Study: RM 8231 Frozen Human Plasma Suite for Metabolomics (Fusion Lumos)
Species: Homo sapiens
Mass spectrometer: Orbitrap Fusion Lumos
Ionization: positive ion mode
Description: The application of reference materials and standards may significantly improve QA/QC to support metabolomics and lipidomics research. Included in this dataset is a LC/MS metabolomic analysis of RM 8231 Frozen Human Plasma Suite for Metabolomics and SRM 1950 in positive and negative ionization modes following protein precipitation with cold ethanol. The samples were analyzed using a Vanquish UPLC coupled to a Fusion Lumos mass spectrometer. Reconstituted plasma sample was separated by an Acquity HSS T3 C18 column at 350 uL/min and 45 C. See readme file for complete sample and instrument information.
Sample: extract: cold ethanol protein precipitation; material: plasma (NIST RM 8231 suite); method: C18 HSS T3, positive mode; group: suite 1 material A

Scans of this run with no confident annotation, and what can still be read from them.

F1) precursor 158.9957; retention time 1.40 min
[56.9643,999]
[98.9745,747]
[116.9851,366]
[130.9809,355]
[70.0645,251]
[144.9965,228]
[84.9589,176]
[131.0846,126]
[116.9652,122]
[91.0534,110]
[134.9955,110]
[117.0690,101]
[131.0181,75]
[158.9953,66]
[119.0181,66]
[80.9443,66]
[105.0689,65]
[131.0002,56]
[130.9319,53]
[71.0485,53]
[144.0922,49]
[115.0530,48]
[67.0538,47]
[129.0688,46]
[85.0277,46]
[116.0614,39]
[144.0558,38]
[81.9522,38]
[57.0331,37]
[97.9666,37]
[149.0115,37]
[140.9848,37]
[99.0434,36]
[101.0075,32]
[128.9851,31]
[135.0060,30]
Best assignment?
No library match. No confident formula. Precursor loses C2H2O to 116.9851, C2H4O2 to 98.9745.

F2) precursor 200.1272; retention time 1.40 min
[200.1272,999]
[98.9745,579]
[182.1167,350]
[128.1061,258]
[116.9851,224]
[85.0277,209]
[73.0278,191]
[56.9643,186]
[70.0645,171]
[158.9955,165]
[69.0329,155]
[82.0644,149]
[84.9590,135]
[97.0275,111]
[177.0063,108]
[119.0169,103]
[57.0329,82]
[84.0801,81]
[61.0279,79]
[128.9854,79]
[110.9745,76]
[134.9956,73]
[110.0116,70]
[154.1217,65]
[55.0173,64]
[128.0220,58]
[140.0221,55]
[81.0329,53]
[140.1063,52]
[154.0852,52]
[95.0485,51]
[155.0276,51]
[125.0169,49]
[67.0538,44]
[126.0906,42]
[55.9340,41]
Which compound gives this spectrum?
Ion formula C10H18NO3+; adduct and structure open. Estimated probability 0.99.
Annotated peaks: 200.1272 C10H18NO3+ precursor; 182.1167 C10H16NO2+ (H2O lost); 154.1217 C9H16NO+ (CH2O2 lost); 154.0852 C8H12NO2+ (C2H6O lost); 140.1063 C8H14NO+ (C2H4O2 lost); 128.1061 C7H14NO+ (C3H4O2 lost); 126.0906 C7H12NO+ (C3H6O2 lost); 97.0275 C5H5O2+ (C5H13NO lost); 95.0485 C6H7O+ (C4H11NO2 lost); 85.0277 C4H5O2+ (C6H13NO lost); 84.0801 C5H10N+ (C5H8O3 lost); 82.0644 C5H8N+ (C5H10O3 lost); 81.0329 C5H5O+ (C5H13NO2 lost); 73.0278 C3H5O2+ (C7H13NO lost); 70.0645 C4H8N+ (C6H10O3 lost); 69.0329 C4H5O+ (C6H13NO2 lost); 67.0538 C5H7+ (C5H11NO3 lost); 61.0279 C2H5O2+ (C8H13NO lost); 57.0329 C3H5O+ (C7H13NO2 lost); 55.0173 C3H3O+ (C7H15NO2 lost)

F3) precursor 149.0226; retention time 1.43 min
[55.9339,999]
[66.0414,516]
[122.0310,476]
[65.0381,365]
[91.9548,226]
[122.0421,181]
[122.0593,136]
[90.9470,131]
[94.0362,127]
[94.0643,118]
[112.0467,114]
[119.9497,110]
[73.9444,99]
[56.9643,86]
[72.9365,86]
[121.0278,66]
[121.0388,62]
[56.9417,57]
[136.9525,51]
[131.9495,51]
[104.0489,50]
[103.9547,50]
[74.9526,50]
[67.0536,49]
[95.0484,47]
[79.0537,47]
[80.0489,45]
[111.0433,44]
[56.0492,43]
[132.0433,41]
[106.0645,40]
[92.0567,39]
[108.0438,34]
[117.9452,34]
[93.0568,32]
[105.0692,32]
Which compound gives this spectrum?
Ion formula probably C8H5O3+. A better scan would help confirm this. Some main peaks are unassigned, so the spectrum may be mixed.

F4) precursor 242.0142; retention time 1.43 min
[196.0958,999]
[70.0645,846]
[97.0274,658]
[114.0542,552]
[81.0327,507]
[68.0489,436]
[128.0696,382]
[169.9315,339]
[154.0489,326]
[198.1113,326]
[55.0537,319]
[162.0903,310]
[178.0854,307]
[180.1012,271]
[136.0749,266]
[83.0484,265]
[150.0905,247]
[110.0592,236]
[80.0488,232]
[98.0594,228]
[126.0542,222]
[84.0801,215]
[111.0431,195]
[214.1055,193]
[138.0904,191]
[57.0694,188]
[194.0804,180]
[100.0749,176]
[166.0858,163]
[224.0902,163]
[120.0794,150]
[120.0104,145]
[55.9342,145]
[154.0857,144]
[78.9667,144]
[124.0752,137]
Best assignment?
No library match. No confident formula.

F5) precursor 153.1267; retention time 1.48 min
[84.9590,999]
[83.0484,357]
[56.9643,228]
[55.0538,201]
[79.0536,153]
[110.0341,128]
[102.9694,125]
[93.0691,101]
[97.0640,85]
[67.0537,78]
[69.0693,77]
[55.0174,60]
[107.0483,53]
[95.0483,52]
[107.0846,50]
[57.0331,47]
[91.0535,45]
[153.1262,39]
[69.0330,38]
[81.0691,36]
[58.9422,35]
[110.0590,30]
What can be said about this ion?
Likely formula C10H16O ([M+H]+, ion C10H17O+). Some main peaks are unassigned, so the spectrum may be mixed.

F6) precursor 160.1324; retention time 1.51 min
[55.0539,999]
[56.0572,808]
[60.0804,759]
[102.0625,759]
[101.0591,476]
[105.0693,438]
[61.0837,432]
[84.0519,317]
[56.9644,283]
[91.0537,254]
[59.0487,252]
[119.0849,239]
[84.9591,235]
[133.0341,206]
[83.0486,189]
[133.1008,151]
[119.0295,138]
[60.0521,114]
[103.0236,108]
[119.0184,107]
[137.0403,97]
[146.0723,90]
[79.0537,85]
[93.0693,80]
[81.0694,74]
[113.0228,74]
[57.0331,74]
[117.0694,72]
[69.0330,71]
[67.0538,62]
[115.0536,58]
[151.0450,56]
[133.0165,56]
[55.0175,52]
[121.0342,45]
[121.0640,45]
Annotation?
Ion formula C8H18NO2+; adduct and structure open. Some main peaks are unassigned, so the spectrum may be mixed.

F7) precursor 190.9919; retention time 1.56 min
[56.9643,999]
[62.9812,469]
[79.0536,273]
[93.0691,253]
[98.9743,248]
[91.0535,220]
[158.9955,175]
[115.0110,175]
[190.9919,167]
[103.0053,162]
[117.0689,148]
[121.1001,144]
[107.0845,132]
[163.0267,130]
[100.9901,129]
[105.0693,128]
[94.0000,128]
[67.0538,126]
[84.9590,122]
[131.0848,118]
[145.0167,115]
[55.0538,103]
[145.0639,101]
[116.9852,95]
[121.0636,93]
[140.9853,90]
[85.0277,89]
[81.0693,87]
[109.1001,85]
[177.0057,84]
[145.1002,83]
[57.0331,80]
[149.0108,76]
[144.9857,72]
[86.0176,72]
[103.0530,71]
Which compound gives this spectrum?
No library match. No confident formula.

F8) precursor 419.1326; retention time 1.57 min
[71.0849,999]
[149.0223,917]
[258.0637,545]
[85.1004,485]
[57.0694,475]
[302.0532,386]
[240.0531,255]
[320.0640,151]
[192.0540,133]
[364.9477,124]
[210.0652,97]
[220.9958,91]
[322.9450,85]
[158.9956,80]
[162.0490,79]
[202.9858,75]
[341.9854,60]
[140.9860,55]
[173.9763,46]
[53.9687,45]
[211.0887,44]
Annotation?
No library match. No confident formula. Low-mass fragments fit 85.1004 C6H13+, 71.0849 C5H11+, 57.0694 C4H9+.

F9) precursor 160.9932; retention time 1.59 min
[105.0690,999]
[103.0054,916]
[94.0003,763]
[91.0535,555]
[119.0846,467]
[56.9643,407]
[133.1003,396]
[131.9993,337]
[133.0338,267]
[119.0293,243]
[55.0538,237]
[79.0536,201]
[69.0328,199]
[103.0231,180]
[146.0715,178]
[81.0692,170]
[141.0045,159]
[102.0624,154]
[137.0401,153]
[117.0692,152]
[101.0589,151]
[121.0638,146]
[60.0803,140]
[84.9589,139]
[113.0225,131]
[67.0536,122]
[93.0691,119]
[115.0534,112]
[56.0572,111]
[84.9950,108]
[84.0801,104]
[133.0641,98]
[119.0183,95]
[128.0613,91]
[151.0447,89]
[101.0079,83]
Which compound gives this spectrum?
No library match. No confident formula.

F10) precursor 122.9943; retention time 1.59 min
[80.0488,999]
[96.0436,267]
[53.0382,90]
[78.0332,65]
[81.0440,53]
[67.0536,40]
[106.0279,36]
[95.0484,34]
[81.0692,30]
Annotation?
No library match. No confident formula.

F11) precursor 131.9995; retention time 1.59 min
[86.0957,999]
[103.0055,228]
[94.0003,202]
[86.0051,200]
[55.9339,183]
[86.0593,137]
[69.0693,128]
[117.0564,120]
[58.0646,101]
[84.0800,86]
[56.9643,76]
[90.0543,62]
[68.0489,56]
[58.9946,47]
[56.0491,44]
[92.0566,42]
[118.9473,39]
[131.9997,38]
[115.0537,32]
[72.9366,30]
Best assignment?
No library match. No confident formula.

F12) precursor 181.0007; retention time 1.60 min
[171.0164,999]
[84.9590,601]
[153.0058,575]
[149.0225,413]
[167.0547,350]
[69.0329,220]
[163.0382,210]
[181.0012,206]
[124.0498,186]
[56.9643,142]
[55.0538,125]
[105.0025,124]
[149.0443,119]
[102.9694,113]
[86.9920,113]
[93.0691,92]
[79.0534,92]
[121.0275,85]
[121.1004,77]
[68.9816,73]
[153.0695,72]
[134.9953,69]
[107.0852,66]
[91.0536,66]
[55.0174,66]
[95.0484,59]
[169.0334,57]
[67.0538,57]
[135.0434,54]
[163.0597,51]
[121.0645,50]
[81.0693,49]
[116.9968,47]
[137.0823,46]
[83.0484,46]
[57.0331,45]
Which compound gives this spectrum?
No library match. No confident formula. Precursor loses CO to 153.0058.

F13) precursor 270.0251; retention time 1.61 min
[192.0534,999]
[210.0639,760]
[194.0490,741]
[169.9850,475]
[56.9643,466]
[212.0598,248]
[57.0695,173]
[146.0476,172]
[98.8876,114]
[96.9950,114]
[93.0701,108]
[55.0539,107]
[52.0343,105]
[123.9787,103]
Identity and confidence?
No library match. No confident formula. Low-mass fragments fit 57.0695 C4H9+, 55.0539 C4H7+.

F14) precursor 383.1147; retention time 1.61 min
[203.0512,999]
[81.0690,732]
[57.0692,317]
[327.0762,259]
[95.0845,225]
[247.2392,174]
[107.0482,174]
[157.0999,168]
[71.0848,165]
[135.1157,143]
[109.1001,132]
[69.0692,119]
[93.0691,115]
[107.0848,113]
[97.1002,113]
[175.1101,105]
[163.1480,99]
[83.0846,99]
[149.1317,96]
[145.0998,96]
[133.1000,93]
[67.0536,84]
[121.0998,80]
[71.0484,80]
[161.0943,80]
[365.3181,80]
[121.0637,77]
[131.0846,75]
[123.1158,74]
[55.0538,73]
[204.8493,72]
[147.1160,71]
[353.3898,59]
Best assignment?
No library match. Candidate ion formulas, none certain: C12H24NaO12+ (score 0.22, explains 86%); C18H23O7S+ (score 0.13, explains 86%). Precursor loses C6H12O6 to 203.0512. Low-mass fragments fit 157.0999 C12H13+, 149.1317 C11H17+, 147.1160 C11H15+, 145.0998 C11H13+, 135.1157 C10H15+, 133.1000 C10H13+, 131.0846 C10H11+, 123.1158 C9H15+, 121.0998 C9H13+, 121.0637 C8H9O+, 109.1001 C8H13+, 107.0848 C8H11+, 107.0482 C7H7O+, 97.1002 C7H13+, 95.0845 C7H11+, 93.0691 C7H9+, 83.0846 C6H11+, 81.0690 C6H9+, 71.0848 C5H11+, 71.0484 C4H7O+, 69.0692 C5H9+, 67.0536 C5H7+, 57.0692 C4H9+, 55.0538 C4H7+.

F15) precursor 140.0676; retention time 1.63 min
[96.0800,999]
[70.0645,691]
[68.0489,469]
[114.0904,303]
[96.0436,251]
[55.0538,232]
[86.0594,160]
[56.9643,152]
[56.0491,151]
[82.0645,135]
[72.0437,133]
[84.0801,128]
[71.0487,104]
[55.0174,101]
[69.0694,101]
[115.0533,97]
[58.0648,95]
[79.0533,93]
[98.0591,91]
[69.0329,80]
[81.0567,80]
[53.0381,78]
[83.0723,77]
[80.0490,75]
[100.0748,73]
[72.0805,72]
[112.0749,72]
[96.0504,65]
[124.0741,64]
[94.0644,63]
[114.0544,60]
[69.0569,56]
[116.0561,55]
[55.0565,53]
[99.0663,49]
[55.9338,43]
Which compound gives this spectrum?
Ion formula probably C5H11NNaO2+. Estimated probability 0.76.
Possible structures for C5H11NO2 [M+Na]+ (probability): 17% VALINE, CC(C)C(N)C(=O)O; 4% Norvaline, CCCC(N)C(=O)O; 79% something else
Annotated peaks: 100.0748 C5H10NO+ (HNaO lost); 98.0591 C5H8NO+ (H3NaO lost); 86.0594 C4H8NO+ (CH3NaO lost); 82.0645 C5H8N+ (H3NaO2 lost); 80.0490 C5H6N+ (H5NaO2 lost); 72.0805 C4H10N+ (CHNaO2 lost); 72.0437 C3H6NO+ (C2H5NaO lost); 71.0487 C4H7O+ (CH4NNaO lost); 70.0645 C4H8N+ (CH3NaO2 lost); 69.0694 C5H9+ (H2NNaO2 lost); 69.0329 C4H5O+ (CH6NNaO lost); 68.0489 C4H6N+ (CH5NaO2 lost); 58.0648 C3H8N+ (C2H3NaO2 lost); 56.0491 C3H6N+ (C2H5NaO2 lost); 55.0538 C4H7+ (CH4NNaO2 lost); 55.0174 C3H3O+ (C2H8NNaO lost); 53.0381 C4H5+ (CH6NNaO2 lost)
